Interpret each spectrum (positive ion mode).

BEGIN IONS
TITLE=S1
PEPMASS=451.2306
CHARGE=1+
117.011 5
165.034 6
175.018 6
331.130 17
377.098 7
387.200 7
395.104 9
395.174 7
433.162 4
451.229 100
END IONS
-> Tentative composition C22H36NaO8+. Another ion of the same compound would help confirm this. Elutes at 4.5 min.

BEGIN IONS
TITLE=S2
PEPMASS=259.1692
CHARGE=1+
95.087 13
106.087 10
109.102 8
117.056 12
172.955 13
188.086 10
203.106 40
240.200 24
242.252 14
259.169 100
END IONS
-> Tentative composition C17H23O2+. Elutes at 4.5 min.

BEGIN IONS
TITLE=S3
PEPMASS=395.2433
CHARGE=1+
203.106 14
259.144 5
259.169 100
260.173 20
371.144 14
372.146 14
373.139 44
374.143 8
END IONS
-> Tentative composition C22H35O6+. This scan alone may not settle the call. Confidence 0.73. Elutes at 4.5 min.
Assigned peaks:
203.106 C13H15O2+
259.169 C17H23O2+
Candidates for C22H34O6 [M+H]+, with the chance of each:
CC(C)(C)c1cc(C=CC(=O)OCC(CO)(CO)CO)cc(C(C)(C)C)c1O (in silico) 0.13
something else 0.87

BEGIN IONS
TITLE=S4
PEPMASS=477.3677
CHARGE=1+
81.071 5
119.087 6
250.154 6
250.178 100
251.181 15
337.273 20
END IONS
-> [2M+Na]+ of C13H25NO2; a weak lead is 13-aminotridec-8-enoic acid, NCCCCC=CCCCCCCC(=O)O or something close to it. Likely class: Fatty Acyls. Another ion of the same compound would help confirm this. Confidence 0.56. Elutes at 4.5 min.
Assigned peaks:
81.071 C6H9+
250.178 C13H25NNaO2+

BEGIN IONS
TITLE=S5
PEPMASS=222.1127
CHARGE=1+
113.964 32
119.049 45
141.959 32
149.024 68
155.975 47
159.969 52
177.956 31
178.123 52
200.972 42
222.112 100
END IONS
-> Composition C12H16NO3+; not identified further. This scan alone may not settle the call. Elutes at 4.6 min.

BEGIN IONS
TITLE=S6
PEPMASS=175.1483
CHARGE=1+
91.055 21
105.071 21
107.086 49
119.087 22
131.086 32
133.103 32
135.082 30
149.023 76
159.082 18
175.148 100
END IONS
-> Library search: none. Formula: undetermined. Mass differences fit C4H8 to 119.087, C5H8 to 107.086. Low-mass fragments fit 131.086 C10H11+, 107.086 C8H11+, 105.071 C8H9+, 91.055 C7H7+. Possible markers: 91.055 (benzyl or tropylium). Elutes at 4.6 min.

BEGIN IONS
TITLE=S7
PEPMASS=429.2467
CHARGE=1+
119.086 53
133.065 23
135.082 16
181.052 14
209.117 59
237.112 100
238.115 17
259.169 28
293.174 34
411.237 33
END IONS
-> C22H37O8+; most likely C22H36O8 as [M+H]+. No structure assigned. This scan alone may not settle the call. Confidence 0.79. Elutes at 4.6 min.
Assigned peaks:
119.086 C9H11+
133.065 C9H9O+
209.117 C12H17O3+
237.112 C13H17O4+
293.174 C17H25O4+
411.237 C22H35O7+ loss of H2O

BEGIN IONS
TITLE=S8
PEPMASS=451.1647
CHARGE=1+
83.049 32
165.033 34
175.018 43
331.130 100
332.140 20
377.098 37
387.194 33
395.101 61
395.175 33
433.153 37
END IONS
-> Tentative composition C19H33O8P2+. Confidence 0.61. Elutes at 4.6 min.
Assigned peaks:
83.049 C5H7O+
395.101 C15H25O8P2+ loss of C4H8
395.175 C17H33O6P2+ loss of C2O2
433.153 C19H31O7P2+ loss of H2O

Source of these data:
The study covers: Homo sapiens, Propionibacterium acnes
Mass spectrometer: Q Exactive
Preparation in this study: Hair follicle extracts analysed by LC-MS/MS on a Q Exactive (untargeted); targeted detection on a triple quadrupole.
Project: hair follicles propimycin detection
